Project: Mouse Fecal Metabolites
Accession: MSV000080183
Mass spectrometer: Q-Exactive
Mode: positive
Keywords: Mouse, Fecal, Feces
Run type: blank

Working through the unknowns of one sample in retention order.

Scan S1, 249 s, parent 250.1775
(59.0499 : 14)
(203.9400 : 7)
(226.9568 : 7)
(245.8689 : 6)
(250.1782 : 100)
Ion formula C13H25NNaO2+; adduct and structure open. Another ion of the same compound would help confirm this.

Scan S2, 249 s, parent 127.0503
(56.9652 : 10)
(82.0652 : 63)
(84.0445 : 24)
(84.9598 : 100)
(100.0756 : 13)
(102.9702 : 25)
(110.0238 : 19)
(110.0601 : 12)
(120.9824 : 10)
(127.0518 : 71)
Precursor loses NH3 to 110.0238, HNCO to 84.0445. Small ions: 110.0238 C5H4NO2+, 84.0445 C4H6NO+. Commonly read as 84.0445 (glutamate or glutamine fragment), though other structures fit.

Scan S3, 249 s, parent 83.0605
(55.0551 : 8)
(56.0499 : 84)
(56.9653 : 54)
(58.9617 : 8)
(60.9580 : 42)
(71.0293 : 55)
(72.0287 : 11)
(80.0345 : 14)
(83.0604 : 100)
Ion formula C4H7N2+; adduct and structure open. A better scan would help confirm this.

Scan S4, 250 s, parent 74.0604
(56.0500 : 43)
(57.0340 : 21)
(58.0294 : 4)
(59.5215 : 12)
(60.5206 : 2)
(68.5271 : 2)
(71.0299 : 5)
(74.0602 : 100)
Likely formula C3H7NO ([M+H]+, ion C3H8NO+). (p = 0.98).
Peaks: 56.0500 = C3H6N+ (H2O lost); 57.0340 = C3H5O+ (NH3 lost); 58.0294 = C2H4NO+ (CH4 lost); 74.0602 = C3H8NO+ (precursor)
Candidates for C3H7NO [M+H]+, with the chance of each: 0.26 Aminoacetone, CC(=O)CN; 0.04 Propanamide, CCC(N)=O; 0.03 3-Aminopropanal, NCCC=O; 0.67 none of these

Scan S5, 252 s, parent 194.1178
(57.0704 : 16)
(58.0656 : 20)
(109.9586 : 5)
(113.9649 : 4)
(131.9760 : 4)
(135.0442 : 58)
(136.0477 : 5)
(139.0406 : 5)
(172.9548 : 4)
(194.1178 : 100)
Ion formula probably C11H16NO2+. (p = 0.66).
Peaks: 57.0704 = C4H9+; 58.0656 = C3H8N+; 135.0442 = C8H7O2+ (C3H9N lost); 194.1178 = C11H16NO2+ (precursor)
Candidates for C11H16NO2 [M]+, with the chance of each: 0.30 (3-carboxyphenyl)methyl-trimethylazanium, C[N+](C)(C)Cc1cccc(C(=O)O)c1; 0.05 (4-carboxyphenyl)methyl-trimethylazanium, C[N+](C)(C)Cc1ccc(C(=O)O)cc1; 0.65 none of these

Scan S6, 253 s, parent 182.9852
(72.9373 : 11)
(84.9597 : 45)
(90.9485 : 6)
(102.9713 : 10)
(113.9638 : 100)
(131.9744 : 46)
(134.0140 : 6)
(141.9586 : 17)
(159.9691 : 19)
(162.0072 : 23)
Likely inorganic or metal-containing ion. (p = 0.80)

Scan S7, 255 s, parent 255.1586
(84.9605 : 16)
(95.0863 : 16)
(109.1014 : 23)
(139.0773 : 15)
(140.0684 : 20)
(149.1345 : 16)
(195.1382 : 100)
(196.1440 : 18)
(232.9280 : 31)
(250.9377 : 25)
Ion formula C14H23O4+; adduct and structure open. A better scan would help confirm this.

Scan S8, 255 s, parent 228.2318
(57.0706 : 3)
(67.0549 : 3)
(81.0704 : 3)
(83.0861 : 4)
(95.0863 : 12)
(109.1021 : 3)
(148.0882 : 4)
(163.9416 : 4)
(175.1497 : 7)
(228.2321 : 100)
Ion formula probably C14H30NO+. (p = 0.66).
Peaks: 57.0706 = C4H9+; 67.0549 = C5H7+; 81.0704 = C6H9+; 83.0861 = C6H11+; 95.0863 = C7H11+; 109.1021 = C8H13+; 228.2321 = C14H30NO+ (precursor)

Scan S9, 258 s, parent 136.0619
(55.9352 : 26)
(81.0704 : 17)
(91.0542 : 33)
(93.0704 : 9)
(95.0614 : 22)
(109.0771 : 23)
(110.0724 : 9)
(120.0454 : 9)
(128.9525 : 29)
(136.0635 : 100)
Ion formula probably C5H6N5+.

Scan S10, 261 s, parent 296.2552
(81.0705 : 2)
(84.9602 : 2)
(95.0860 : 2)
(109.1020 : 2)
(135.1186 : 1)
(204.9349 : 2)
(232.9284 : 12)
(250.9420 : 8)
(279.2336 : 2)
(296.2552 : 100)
Likely inorganic or metal-containing ion. A better scan would help confirm this. (p = 0.78)

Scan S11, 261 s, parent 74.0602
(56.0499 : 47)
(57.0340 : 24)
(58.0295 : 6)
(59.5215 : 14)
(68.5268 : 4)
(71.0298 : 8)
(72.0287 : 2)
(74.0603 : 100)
Likely formula C3H7NO ([M+H]+, ion C3H8NO+). (p = 0.93).
Peaks: 56.0499 = C3H6N+ (H2O lost); 57.0340 = C3H5O+ (NH3 lost); 58.0295 = C2H4NO+ (CH4 lost); 74.0603 = C3H8NO+ (precursor)
Candidates for C3H7NO [M+H]+, with the chance of each: 0.42 Aminoacetone, CC(=O)CN; 0.06 Acetone oxime, CC(C)=NO; 0.03 N-Methylacetamide, CNC(C)=O; 0.03 3-Aminopropanal, NCCC=O; 0.46 none of these

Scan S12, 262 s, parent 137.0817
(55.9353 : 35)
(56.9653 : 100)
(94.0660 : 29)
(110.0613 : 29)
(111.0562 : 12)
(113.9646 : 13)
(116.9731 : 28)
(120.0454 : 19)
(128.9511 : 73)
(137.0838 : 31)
Ion formula probably C6H9N4+. This spectrum alone may not be enough to confirm it. Much of the strong signal is not assigned to this ion.

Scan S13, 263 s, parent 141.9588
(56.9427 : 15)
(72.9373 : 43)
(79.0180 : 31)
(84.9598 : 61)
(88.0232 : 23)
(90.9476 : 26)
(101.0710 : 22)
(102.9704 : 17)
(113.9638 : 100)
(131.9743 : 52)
Reads as iron adduct ion (FeC3H4NO2+). (p = 0.97)

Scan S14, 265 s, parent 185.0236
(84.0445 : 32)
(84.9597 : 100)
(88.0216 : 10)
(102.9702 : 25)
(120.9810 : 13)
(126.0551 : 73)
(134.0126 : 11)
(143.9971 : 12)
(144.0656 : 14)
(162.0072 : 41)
Unassigned.

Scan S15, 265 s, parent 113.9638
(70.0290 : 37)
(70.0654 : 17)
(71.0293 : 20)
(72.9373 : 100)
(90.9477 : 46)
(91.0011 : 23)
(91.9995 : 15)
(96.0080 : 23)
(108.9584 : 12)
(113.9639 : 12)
Reads as iron adduct ion (FeC2H4NO+). (p = 0.97)

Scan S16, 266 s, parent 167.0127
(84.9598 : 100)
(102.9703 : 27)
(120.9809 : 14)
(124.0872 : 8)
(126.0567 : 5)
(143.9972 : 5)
Likely inorganic or metal-containing ion. (p = 0.80)

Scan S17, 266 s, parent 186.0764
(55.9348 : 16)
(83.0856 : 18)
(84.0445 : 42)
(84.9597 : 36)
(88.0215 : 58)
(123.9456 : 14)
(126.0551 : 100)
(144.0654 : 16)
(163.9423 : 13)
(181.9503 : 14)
Ion formula C8H12NO4+; adduct and structure open. A better scan would help confirm this. (p = 0.92).
Peaks: 83.0856 = C6H11+; 84.0445 = C4H6NO+; 126.0551 = C6H8NO2+ (C2H4O2 lost); 144.0654 = C6H10NO3+ (C2H2O lost)

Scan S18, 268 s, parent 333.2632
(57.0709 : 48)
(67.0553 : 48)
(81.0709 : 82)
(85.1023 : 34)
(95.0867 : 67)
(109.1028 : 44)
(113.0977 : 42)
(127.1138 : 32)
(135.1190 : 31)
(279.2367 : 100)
Ion formula C18H37O5+; adduct and structure open. Likely class: Fatty Acyls. (p = 1.00).
Peaks: 57.0709 = C4H9+; 67.0553 = C5H7+; 81.0709 = C6H9+; 85.1023 = C6H13+; 95.0867 = C7H11+; 109.1028 = C8H13+; 113.0977 = C7H13O+

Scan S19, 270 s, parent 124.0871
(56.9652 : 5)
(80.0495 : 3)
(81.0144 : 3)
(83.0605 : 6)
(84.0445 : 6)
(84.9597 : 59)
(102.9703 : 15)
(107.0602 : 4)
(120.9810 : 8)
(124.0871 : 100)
Small ions: 83.0605 C4H7N2+.

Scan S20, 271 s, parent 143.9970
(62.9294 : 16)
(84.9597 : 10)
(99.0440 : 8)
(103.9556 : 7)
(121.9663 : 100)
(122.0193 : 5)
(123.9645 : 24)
Likely inorganic or metal-containing ion. (p = 0.80)

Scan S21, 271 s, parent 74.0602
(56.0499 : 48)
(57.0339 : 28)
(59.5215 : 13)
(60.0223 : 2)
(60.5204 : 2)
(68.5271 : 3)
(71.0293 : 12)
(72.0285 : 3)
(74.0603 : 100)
Likely formula C3H7NO ([M+H]+, ion C3H8NO+). (p = 0.97).
Peaks: 56.0499 = C3H6N+ (H2O lost); 57.0339 = C3H5O+ (NH3 lost); 74.0603 = C3H8NO+ (precursor)
Candidates for C3H7NO [M+H]+, with the chance of each: 0.26 Aminoacetone, CC(=O)CN; 0.04 Propanamide, CCC(N)=O; 0.03 3-Aminopropanal, NCCC=O; 0.67 none of these

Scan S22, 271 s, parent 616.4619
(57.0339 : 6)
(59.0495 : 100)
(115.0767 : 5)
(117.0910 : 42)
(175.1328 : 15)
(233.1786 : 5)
Likely PPG (10), CC(O)COC(C)COC(C)COC(C)COC(C)COC(C)COC(C)COC(C)COC(C)COC(C)CO (C30H62O11, [M+NH4]+). Likely class: Organooxygen compounds. (p = 0.81).
Peaks: 57.0339 = C3H5O+; 59.0495 = C3H7O+; 115.0767 = C6H11O2+; 117.0910 = C6H13O2+; 175.1328 = C9H19O3+
Candidates for C30H62O11 [M+NH4]+, with the chance of each: 0.81 PPG (10), CC(O)COC(C)COC(C)COC(C)COC(C)COC(C)COC(C)COC(C)COC(C)COC(C)CO; 0.06 CC(O)COC(C)COC(C)COC(C)COC(C)COCC(C)OCC(C)OCC(C)OCC(C)OCC(C)O; 0.13 none of these

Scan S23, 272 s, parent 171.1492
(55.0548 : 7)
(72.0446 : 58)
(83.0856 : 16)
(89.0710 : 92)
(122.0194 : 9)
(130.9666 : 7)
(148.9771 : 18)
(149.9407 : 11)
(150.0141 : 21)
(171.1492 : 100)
[M+H]+ of C9H18N2O; best candidate, uncertain: 3-Cyclohexyl-1,1-dimethylurea, CN(C)C(=O)NC1CCCCC1. (p = 0.62).
Peaks: 55.0548 = C4H7+; 72.0446 = C3H6NO+ (C6H13N lost); 83.0856 = C6H11+ (C3H8N2O lost); 89.0710 = C3H9N2O+ (C6H10 lost); 171.1492 = C9H19N2O+ (precursor)
Candidates for C9H18N2O [M+H]+, with the chance of each: 0.62 3-Cyclohexyl-1,1-dimethylurea, CN(C)C(=O)NC1CCCCC1; 0.38 none of these

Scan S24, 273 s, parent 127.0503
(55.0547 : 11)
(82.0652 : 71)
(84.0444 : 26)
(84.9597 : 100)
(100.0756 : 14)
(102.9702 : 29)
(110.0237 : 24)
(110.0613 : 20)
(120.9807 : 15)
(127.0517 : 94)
Precursor loses NH3 to 110.0237, HNCO to 84.0444. Small ions: 110.0237 C5H4NO2+, 84.0444 C4H6NO+, 55.0547 C4H7+. Commonly read as 84.0444 (glutamate or glutamine fragment), though other structures fit.

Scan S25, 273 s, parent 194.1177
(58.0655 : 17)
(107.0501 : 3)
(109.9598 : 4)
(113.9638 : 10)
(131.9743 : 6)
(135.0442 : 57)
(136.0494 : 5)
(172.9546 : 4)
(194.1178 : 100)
Likely formula C11H15NO2 ([M+H]+, ion C11H16NO2+). A better scan would help confirm this. (p = 0.76).
Peaks: 58.0655 = C3H8N+; 107.0501 = C7H7O+ (C4H9NO lost); 135.0442 = C8H7O2+ (C3H9N lost); 194.1178 = C11H16NO2+ (precursor)

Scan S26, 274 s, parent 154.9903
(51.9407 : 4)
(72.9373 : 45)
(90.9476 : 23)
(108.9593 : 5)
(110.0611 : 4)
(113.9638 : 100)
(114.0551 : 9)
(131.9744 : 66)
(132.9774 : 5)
Likely inorganic or metal-containing ion. (p = 0.80)

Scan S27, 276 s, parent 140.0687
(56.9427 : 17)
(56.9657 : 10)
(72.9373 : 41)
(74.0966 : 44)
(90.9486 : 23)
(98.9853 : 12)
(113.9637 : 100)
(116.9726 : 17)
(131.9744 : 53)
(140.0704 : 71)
No annotation.

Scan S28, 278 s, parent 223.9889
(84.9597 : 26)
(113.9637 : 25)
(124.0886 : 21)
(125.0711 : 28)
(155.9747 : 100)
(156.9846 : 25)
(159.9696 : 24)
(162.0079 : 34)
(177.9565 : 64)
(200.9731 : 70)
Likely inorganic or metal-containing ion. (p = 0.80)

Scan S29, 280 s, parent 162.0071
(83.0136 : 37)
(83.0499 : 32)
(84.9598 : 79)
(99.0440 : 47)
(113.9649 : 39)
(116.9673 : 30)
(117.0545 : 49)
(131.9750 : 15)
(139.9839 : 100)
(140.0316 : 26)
Small ions: 83.0136 C4H3O2+.

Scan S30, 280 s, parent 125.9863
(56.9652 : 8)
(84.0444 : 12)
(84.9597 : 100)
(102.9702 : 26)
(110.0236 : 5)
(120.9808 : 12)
Reads as calcium adduct ion (CaC3H4NO2+). (p = 0.65)
